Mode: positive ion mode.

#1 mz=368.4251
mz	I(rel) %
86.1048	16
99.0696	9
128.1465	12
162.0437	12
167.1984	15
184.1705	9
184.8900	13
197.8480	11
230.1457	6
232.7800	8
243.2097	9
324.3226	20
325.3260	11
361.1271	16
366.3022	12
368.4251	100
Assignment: Best ion formula, uncertain: C25H54N+. This scan alone may not settle the call. Some main peaks are unassigned, so the spectrum may be mixed. Retention 10.2 min.

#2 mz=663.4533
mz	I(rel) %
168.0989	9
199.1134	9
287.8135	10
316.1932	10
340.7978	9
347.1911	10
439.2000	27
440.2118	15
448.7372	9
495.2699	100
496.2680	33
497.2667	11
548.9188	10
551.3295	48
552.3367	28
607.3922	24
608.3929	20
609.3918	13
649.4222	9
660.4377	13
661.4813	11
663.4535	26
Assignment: Composition C42H64O4P+; not identified further. Class: Organic phosphoric acids and derivatives. (p = 0.99). Retention 9.4 min.
Peaks: 439.2000 C26H32O4P+; 551.3295 C34H48O4P+; 607.3922 C38H56O4P+; 663.4535 precursor

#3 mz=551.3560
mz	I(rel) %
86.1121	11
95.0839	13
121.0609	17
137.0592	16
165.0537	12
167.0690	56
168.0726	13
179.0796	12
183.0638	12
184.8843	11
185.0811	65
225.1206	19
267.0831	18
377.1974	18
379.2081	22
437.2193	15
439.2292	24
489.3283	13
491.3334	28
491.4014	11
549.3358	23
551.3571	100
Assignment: Likely formula C29H52O8 ([M+Na]+, ion C29H52NaO8+). This scan alone may not settle the call. (p = 0.77). Retention 9.4 min.
Peaks: 121.0609 C6H10NaO+; 137.0592 C8H9O2+; 165.0537 C9H9O3+; 167.0690 C9H11O3+; 183.0638 C9H11O4+; 185.0811 C9H13O4+; 379.2081 C19H32NaO6+; 439.2292 C21H36NaO8+; 491.3334 C27H48NaO6+; 551.3571 precursor

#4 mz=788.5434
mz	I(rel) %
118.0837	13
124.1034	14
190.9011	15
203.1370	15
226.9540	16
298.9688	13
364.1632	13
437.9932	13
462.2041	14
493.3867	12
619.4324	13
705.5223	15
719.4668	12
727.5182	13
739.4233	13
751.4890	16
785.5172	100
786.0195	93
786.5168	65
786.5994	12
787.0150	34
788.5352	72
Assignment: Best ion formula, uncertain: C42H79NO10P+. Retention 10.5 min.

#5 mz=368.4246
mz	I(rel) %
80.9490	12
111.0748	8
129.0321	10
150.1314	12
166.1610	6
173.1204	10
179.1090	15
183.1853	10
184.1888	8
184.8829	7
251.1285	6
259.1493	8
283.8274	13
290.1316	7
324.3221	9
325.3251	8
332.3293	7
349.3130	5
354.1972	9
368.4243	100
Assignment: Best ion formula, uncertain: C25H54N+. This scan alone may not settle the call. Retention 9.7 min.

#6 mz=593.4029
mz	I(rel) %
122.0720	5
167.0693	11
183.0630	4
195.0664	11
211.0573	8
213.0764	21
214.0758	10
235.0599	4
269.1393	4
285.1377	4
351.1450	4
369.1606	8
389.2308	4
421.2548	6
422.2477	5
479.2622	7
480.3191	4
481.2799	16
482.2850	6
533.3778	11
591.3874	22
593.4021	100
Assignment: Likely formula C32H58O8 ([M+Na]+, ion C32H58NaO8+). This scan alone may not settle the call. (p = 0.70). Retention 10.1 min.
Peaks: 167.0693 C9H11O3+; 183.0630 C7H12NaO4+; 211.0573 C8H12NaO5+; 213.0764 C10H13O5+; 235.0599 C12H11O5+; 269.1393 C14H21O5+; 389.2308 C21H34NaO5+; 421.2548 C22H38NaO6+; 479.2622 C24H40NaO8+; 533.3778 C30H54NaO6+; 593.4021 precursor
Structure candidates for C32H58O8 [M+Na]+, most likely first: tris(2-ethylhexyl) 2-acetyloxypropane-1,2,3-tricarboxylate, CCCCC(CC)COC(=O)CC(CC(=O)OCC(CC)CCCC)(OC(C)=O)C(=O)OCC(CC)CCCC, p=0.24; not listed, p=0.76

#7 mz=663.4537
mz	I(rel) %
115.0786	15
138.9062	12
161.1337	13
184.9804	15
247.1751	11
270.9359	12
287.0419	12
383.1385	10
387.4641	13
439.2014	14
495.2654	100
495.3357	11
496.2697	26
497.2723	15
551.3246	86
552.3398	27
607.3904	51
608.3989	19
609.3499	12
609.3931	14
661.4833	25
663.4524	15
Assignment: Tentatively Tris(2,4-di-tert-butylphenyl)phosphate, CC(C)(C)c1ccc(OP(=O)(Oc2ccc(C(C)(C)C)cc2C(C)(C)C)Oc2ccc(C(C)(C)C)cc2C(C)(C)C)c(C(C)(C)C)c1 (C42H63O4P, [M+H]+). Class: Organic phosphoric acids and derivatives. (p = 0.52). Retention 9.3 min.
Peaks: 383.1385 C22H24O4P+; 439.2014 C26H32O4P+; 495.2654 C30H40O4P+; 551.3246 C34H48O4P+; 607.3904 C38H56O4P+; 663.4524 precursor
Structure candidates for C42H63O4P [M+H]+, most likely first: Tris(2,4-di-tert-butylphenyl)phosphate, CC(C)(C)c1ccc(OP(=O)(Oc2ccc(C(C)(C)C)cc2C(C)(C)C)Oc2ccc(C(C)(C)C)cc2C(C)(C)C)c(C(C)(C)C)c1, p=0.52; tris(2,6-ditert-butylphenyl) phosphate, CC(C)(C)c1cccc(C(C)(C)C)c1OP(=O)(Oc1c(C(C)(C)C)cccc1C(C)(C)C)Oc1c(C(C)(C)C)cccc1C(C)(C)C, p=0.06; tris(2,5-ditert-butylphenyl) phosphate, CC(C)(C)c1ccc(C(C)(C)C)c(OP(=O)(Oc2cc(C(C)(C)C)ccc2C(C)(C)C)Oc2cc(C(C)(C)C)ccc2C(C)(C)C)c1, p=0.04; not listed, p=0.38

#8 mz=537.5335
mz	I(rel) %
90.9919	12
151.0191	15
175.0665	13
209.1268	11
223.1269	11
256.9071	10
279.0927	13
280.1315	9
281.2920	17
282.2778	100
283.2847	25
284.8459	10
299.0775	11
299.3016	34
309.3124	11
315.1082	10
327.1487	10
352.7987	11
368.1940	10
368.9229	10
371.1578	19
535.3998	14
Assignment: Best ion formula, uncertain: C34H69N2O2+. Retention 10.5 min.

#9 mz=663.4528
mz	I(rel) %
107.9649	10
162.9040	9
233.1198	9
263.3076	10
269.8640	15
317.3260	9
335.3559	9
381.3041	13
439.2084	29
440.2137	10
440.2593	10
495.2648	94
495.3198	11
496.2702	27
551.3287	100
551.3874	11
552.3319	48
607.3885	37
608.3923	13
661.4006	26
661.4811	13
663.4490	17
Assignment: [M+H]+ of C42H63O4P; a weak lead is Tris(2,4-di-tert-butylphenyl)phosphate, CC(C)(C)c1ccc(OP(=O)(Oc2ccc(C(C)(C)C)cc2C(C)(C)C)Oc2ccc(C(C)(C)C)cc2C(C)(C)C)c(C(C)(C)C)c1 or something close to it. Class: Organic phosphoric acids and derivatives. (p = 0.58). Retention 9.2 min.
Peaks: 495.2648 C30H40O4P+; 551.3287 C34H48O4P+; 607.3885 C38H56O4P+; 663.4490 precursor
Structure candidates for C42H63O4P [M+H]+, most likely first: Tris(2,4-di-tert-butylphenyl)phosphate, CC(C)(C)c1ccc(OP(=O)(Oc2ccc(C(C)(C)C)cc2C(C)(C)C)Oc2ccc(C(C)(C)C)cc2C(C)(C)C)c(C(C)(C)C)c1, p=0.43; tris(2,6-ditert-butylphenyl) phosphate, CC(C)(C)c1cccc(C(C)(C)C)c1OP(=O)(Oc1c(C(C)(C)C)cccc1C(C)(C)C)Oc1c(C(C)(C)C)cccc1C(C)(C)C, p=0.05; tris(2,5-ditert-butylphenyl) phosphate, CC(C)(C)c1ccc(C(C)(C)C)c(OP(=O)(Oc2cc(C(C)(C)C)ccc2C(C)(C)C)Oc2cc(C(C)(C)C)ccc2C(C)(C)C)c1, p=0.04; not listed, p=0.48

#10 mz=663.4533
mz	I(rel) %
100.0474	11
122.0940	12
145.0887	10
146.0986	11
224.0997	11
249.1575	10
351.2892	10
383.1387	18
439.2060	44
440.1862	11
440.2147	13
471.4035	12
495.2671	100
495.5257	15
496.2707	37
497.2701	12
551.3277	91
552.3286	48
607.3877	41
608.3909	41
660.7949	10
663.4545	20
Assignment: [M+H]+ of C42H63O4P; a weak lead is Tris(2,4-di-tert-butylphenyl)phosphate, CC(C)(C)c1ccc(OP(=O)(Oc2ccc(C(C)(C)C)cc2C(C)(C)C)Oc2ccc(C(C)(C)C)cc2C(C)(C)C)c(C(C)(C)C)c1 or something close to it. Class: Organic phosphoric acids and derivatives. (p = 0.58). Retention 9.5 min.
Peaks: 383.1387 C22H24O4P+; 495.2671 C30H40O4P+; 551.3277 C34H48O4P+; 607.3877 C38H56O4P+; 663.4545 precursor
Structure candidates for C42H63O4P [M+H]+, most likely first: Tris(2,4-di-tert-butylphenyl)phosphate, CC(C)(C)c1ccc(OP(=O)(Oc2ccc(C(C)(C)C)cc2C(C)(C)C)Oc2ccc(C(C)(C)C)cc2C(C)(C)C)c(C(C)(C)C)c1, p=0.50; tris(2,6-ditert-butylphenyl) phosphate, CC(C)(C)c1cccc(C(C)(C)C)c1OP(=O)(Oc1c(C(C)(C)C)cccc1C(C)(C)C)Oc1c(C(C)(C)C)cccc1C(C)(C)C, p=0.06; tris(2,5-ditert-butylphenyl) phosphate, CC(C)(C)c1ccc(C(C)(C)C)c(OP(=O)(Oc2cc(C(C)(C)C)ccc2C(C)(C)C)Oc2cc(C(C)(C)C)ccc2C(C)(C)C)c1, p=0.03; not listed, p=0.41

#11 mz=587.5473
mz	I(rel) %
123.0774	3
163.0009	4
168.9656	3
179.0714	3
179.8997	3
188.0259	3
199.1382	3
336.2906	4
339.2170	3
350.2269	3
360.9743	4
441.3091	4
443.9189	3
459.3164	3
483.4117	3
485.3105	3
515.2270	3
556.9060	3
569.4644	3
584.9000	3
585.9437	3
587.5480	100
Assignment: Best ion formula, uncertain: C36H72N2NaO2+. Another ion of the same compound would help confirm this. Retention 10.5 min.

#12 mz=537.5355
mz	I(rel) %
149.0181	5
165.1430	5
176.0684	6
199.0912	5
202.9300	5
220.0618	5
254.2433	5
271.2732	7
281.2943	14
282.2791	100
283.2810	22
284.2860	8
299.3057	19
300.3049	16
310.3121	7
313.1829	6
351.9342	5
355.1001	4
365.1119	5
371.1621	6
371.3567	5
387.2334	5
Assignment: Likely formula C34H68N2O2 ([M+H]+, ion C34H69N2O2+). Class: Fatty Acyls. (p = 0.75). Retention 10.6 min.
Peaks: 271.2732 C16H35N2O+; 281.2943 C18H37N2+; 282.2791 C18H36NO+; 299.3057 C18H39N2O+; 310.3121 C20H40NO+
Structure candidates for C34H68N2O2 [M+H]+, most likely first: N-[2-(hexadecanoylamino)ethyl]hexadecanamide, CCCCCCCCCCCCCCCC(=O)NCCNC(=O)CCCCCCCCCCCCCCC, p=0.38; 2-hexyl-N-[2-(2-hexyldecanoylamino)ethyl]decanamide, CCCCCCCCC(CCCCCC)C(=O)NCCNC(=O)C(CCCCCC)CCCCCCCC, p=0.04; not listed, p=0.58

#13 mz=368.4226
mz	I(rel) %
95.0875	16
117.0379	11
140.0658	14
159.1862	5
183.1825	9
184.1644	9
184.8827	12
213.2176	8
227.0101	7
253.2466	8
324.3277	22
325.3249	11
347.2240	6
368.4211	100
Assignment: Best ion formula, uncertain: C25H54N+. This scan alone may not settle the call. Retention 9.7 min.

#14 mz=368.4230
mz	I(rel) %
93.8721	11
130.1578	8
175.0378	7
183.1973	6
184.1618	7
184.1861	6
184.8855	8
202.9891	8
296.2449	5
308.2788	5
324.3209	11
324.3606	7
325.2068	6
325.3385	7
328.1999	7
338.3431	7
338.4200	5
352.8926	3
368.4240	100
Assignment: Best ion formula, uncertain: C25H54N+. This scan alone may not settle the call. Retention 11.2 min.

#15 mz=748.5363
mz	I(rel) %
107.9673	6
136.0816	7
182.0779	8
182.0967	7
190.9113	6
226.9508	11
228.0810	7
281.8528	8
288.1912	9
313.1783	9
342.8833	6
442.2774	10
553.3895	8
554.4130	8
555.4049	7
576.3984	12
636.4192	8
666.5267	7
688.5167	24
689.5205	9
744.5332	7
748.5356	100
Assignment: Best ion formula, uncertain: C41H75NNaO9+. Another ion of the same compound would help confirm this. (p = 0.65). Retention 11.0 min.
Peaks: 182.0779 C7H13NNaO3+; 182.0967 C13H12N+; 228.0810 C17H10N+; 288.1912 C16H27NNaO2+; 555.4049 C33H56NaO5+; 688.5167 C41H70NO7+; 748.5356 precursor

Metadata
Source: Pseudomonas aeruginosa
Instrument: maXis
Preparation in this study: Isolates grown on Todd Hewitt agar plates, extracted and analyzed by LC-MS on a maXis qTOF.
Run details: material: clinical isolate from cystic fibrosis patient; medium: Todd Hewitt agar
Dataset: CF Strains Todd Hewitt Agar
Accession: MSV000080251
